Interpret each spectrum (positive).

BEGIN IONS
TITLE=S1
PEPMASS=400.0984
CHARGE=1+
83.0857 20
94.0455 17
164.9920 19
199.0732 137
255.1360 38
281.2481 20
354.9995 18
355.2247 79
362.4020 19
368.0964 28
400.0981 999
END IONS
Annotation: The ion is C22H19NNaO3S+. Another ion of the same compound would help confirm this. Elutes at 313 s.

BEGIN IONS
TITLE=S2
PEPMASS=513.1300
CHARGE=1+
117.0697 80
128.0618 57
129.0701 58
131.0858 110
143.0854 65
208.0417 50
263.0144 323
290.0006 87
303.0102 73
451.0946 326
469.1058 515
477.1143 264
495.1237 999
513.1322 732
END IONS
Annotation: Fragments with one fitting formula: 143.0854 C11H11+, 131.0858 C10H11+, 129.0701 C10H9+, 117.0697 C9H9+. No formula scored well. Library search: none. Elutes at 304 s.

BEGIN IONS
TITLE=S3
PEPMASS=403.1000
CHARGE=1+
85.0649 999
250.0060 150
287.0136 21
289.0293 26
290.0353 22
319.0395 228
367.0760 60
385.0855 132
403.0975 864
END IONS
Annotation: Fragments with one fitting formula: 85.0649 C5H9O+. Tentative formulas, best first: C15H19N2O11+ 0.23. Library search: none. Elutes at 305 s.

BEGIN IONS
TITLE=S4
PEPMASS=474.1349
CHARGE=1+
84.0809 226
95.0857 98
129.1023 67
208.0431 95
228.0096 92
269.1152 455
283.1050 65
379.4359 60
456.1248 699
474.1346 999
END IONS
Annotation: Precursor loses H2O to 456.1248. Fragments with one fitting formula: 129.1023 C6H13N2O+, 95.0857 C7H11+, 84.0809 C5H10N+. Commonly read as 84.0809 (lysine or pipecolate immonium), though other structures fit. No formula scored well. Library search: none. Elutes at 302 s.

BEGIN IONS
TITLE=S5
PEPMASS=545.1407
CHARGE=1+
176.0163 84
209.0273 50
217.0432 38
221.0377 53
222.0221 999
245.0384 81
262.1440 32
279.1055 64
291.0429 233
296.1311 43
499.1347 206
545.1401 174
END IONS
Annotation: Precursor loses CH2O2 to 499.1347. Tentative formulas, best first: C26H29N2O7S2+ 0.51. The first would be C26H28N2O7S2 as [M+H]+. Under C26H29N2O7S2+: fragments: 499.1347 C25H27N2O5S2+, 296.1311 C15H22NO3S+, 279.1055 C15H19O3S+, 222.0221 C10H8NO3S+, 209.0273 C10H9O3S+, 176.0163 C9H6NOS+. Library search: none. Elutes at 305 s.

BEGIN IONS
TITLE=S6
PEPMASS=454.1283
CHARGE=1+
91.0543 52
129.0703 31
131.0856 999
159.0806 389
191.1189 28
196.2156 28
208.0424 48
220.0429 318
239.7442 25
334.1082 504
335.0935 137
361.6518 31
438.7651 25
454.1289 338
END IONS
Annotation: Tentative formulas, best first: C19H24N3O8S+ 0.56. The first would be C19H23N3O8S as [M+H]+. Under C19H24N3O8S+: fragment formulas: 220.0429 C11H10NO2S+, 208.0424 C10H10NO2S+, 159.0806 C11H11O+, 131.0856 C10H11+, 91.0543 C7H7+. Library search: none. Elutes at 313 s.

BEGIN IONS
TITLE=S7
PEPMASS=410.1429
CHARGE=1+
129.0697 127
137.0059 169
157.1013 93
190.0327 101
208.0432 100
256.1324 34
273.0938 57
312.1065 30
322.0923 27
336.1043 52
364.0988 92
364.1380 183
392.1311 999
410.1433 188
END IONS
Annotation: Best ion formula, uncertain: C23H24NO4S+. This scan alone may not settle the call. Elutes at 313 s.
Fragment ions: 410.1433 C23H24NO4S+ (precursor); 392.1311 C23H22NO3S+; 364.1380 C22H22NO2S+; 364.0988 C21H18NO3S+; 336.1043 C20H18NO2S+; 273.0938 C16H17O2S+; 208.0432 C10H10NO2S+; 190.0327 C10H8NOS+; 157.1013 C12H13+; 137.0059 C7H5OS+; 129.0697 C10H9+

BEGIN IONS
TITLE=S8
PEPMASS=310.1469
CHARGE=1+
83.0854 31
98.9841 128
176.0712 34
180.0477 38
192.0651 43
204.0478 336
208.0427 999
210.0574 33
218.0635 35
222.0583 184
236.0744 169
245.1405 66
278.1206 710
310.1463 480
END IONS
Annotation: Best ion formula, uncertain: C16H24NO3S+. Elutes at 309 s.
Fragment ions: 310.1463 C16H24NO3S+ (precursor); 278.1206 C15H20NO2S+; 236.0744 C12H14NO2S+; 222.0583 C11H12NO2S+; 208.0427 C10H10NO2S+; 192.0651 C10H10NO3+

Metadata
Source: Pseudomonas
Instrument: Q Exactive
Sample metadata: fraction: 1
Dataset: Fractions Pseudomonas
Keywords: Bioactivity guided fractionation
Accession: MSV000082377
